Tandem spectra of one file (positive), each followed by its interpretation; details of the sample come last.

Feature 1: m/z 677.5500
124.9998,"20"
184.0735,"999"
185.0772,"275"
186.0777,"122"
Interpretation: Tentative composition C37H76N2O6P+. The selected precursor is its M+2 isotope peak. Retention 969 s.

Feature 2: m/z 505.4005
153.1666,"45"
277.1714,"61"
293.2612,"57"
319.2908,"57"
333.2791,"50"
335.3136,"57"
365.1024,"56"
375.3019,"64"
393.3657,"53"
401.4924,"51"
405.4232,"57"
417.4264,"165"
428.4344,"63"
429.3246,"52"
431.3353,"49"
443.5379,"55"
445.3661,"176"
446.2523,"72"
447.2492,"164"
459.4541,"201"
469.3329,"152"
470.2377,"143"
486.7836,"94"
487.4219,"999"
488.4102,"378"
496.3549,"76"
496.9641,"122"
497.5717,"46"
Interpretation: Tentative composition C30H53N2O4+. A better scan would help confirm this. Retention 965 s.

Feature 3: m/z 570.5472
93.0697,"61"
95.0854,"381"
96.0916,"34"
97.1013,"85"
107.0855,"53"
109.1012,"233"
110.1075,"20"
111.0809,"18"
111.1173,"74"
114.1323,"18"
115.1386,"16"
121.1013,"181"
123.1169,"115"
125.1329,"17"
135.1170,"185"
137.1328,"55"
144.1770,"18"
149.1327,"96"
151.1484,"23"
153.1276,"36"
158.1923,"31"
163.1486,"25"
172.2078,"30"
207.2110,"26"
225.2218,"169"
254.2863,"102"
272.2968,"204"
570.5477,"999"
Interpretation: By mass alone: 149.1327 C11H17+, 135.1170 C10H15+, 123.1169 C9H15+, 121.1013 C9H13+, 111.1173 C8H15+, 109.1012 C8H13+, 97.1013 C7H13+, 95.0854 C7H11+. Retention 960 s.

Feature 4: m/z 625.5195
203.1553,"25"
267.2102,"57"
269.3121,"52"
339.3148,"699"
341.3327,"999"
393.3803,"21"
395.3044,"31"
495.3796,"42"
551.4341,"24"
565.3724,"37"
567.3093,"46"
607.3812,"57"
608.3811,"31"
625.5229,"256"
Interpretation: Ion formula C41H69O4+; adduct and structure open. A better scan would help confirm this. Some main peaks are unassigned, so the spectrum may be mixed. Retention 944 s.

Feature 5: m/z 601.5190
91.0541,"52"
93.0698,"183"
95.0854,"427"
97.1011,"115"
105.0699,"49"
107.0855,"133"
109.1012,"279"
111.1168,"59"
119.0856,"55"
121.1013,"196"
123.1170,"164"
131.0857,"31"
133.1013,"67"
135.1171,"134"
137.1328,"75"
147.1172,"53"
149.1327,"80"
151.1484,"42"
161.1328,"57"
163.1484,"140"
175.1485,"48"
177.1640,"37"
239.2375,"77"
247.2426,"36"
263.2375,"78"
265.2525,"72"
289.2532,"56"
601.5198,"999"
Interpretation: Assigned ions: 109.1012 C8H13+, 95.0854 C7H11+. Ion C39H69O4+, likely [M+H-H2O]+ of C39H70O5; structure open. Retention 947 s.

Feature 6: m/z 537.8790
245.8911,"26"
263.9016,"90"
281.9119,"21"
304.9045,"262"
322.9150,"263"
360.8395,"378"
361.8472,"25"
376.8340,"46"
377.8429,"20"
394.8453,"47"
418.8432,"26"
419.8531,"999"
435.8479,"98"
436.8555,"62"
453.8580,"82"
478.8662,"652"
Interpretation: Likely inorganic or metal-containing ion. Retention 964 s.

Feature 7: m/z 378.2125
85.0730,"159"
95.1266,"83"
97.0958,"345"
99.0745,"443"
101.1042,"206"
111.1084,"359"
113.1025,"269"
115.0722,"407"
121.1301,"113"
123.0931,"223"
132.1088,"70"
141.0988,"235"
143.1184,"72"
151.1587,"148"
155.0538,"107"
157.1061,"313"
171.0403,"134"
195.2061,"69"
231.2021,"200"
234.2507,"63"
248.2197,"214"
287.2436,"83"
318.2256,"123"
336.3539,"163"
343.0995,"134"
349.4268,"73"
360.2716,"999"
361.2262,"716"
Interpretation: By mass alone: 171.0403 C6H7N2O4+, 143.1184 C7H15N2O+. Retention 958 s.

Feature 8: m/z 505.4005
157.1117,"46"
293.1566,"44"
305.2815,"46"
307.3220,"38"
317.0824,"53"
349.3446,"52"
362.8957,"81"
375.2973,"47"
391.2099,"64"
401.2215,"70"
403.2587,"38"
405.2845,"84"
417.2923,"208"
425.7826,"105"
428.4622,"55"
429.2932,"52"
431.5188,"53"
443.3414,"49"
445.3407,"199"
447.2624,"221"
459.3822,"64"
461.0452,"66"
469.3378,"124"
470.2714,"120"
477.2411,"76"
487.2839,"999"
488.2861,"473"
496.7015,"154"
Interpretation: Tentative composition C30H53N2O4+. A better scan would help confirm this. Retention 949 s.

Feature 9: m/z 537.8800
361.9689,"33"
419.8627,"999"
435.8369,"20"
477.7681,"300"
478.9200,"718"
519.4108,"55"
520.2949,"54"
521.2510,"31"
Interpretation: Likely inorganic or metal-containing ion. A better scan would help confirm this. Retention 950 s.

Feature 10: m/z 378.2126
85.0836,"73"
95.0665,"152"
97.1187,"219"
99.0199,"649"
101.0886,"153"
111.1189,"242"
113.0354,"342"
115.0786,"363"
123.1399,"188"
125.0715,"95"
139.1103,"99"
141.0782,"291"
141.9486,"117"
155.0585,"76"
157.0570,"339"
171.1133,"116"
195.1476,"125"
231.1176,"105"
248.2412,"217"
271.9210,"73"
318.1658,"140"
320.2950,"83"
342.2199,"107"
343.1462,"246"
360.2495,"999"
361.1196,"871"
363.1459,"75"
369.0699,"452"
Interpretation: By mass alone: 125.0715 C6H9N2O+. Retention 985 s.

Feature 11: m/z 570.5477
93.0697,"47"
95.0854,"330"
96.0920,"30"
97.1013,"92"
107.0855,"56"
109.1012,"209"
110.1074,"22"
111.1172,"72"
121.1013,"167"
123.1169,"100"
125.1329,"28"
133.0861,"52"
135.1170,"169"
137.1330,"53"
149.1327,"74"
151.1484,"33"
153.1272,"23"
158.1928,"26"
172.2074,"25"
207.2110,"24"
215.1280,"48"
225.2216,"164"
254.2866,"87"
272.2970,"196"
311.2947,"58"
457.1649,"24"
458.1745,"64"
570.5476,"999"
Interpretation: By mass alone: 149.1327 C11H17+, 135.1170 C10H15+, 123.1169 C9H15+, 121.1013 C9H13+, 111.1172 C8H15+, 109.1012 C8H13+, 97.1013 C7H13+, 95.0854 C7H11+. Retention 950 s.

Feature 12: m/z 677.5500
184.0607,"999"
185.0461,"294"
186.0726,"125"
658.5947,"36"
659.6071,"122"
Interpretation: Tentative composition C37H76N2O6P+. The selected precursor is its M+2 isotope peak. Retention 961 s.

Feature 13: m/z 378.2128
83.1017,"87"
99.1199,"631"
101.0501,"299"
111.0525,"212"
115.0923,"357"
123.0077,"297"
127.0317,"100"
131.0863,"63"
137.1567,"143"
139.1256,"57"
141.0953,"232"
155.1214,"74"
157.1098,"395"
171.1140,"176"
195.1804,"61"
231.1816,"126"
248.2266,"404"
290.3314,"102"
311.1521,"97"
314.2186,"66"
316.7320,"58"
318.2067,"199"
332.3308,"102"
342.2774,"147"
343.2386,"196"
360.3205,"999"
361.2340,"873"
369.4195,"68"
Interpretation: Tentative composition C17H32NO8+. A better scan would help confirm this. Retention 977 s.

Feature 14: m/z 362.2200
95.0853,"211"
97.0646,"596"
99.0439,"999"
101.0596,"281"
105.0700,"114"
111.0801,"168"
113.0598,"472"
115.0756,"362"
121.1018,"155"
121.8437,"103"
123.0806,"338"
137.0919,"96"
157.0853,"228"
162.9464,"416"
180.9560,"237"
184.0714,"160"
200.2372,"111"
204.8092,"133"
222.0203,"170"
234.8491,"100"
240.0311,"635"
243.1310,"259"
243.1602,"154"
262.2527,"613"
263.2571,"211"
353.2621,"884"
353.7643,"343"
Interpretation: By mass alone: 123.0806 C8H11O+, 121.1018 C9H13+, 115.0756 C6H11O2+, 113.0598 C6H9O2+, 105.0700 C8H9+, 95.0853 C7H11+. Retention 987 s.

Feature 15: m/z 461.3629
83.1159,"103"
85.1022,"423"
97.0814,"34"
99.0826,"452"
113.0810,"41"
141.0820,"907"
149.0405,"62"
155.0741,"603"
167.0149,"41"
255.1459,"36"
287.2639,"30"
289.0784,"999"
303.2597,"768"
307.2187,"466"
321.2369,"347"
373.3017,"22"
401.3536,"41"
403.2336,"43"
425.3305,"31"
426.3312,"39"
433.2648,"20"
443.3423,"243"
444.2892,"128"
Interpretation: Tentative composition C29H49O4+. A better scan would help confirm this. Some main peaks are unassigned, so the spectrum may be mixed. Retention 980 s.

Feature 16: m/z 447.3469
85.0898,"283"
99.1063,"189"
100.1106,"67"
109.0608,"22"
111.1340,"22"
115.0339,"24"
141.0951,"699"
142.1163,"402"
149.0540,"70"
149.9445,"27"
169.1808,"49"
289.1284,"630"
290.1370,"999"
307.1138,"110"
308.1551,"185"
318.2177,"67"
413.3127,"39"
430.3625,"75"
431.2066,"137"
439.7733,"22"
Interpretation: Tentative composition C28H47O4+. A better scan would help confirm this. Some main peaks are unassigned, so the spectrum may be mixed. Retention 972 s.

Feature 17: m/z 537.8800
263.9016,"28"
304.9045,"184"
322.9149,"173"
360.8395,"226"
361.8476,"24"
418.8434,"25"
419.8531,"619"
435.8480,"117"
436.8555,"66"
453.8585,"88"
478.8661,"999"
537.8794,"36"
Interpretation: Likely inorganic or metal-containing ion. Retention 950 s.

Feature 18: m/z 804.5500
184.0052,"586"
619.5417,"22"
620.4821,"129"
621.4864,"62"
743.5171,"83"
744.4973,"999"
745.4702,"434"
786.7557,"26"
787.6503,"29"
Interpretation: Likely the lipid PC 38:7 (C46H78NO8P, [M+H]+). A better scan would help confirm this. Retention 973 s.

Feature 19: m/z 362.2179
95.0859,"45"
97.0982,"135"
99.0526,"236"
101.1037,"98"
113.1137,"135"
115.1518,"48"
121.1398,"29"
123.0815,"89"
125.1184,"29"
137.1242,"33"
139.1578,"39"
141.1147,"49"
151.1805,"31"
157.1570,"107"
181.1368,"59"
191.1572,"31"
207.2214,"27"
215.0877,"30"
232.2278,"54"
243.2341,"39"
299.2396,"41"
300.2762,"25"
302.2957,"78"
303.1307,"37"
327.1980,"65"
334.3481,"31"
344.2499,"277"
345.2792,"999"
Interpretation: Tentative composition C17H32NO7+. A better scan would help confirm this. Retention 948 s.

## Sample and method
Sample origin: Homo sapiens
MS platform: LTQ Velos ETD
Method: LC-MS/MS lipidomics positive mode
Material: blood plasma
Clinical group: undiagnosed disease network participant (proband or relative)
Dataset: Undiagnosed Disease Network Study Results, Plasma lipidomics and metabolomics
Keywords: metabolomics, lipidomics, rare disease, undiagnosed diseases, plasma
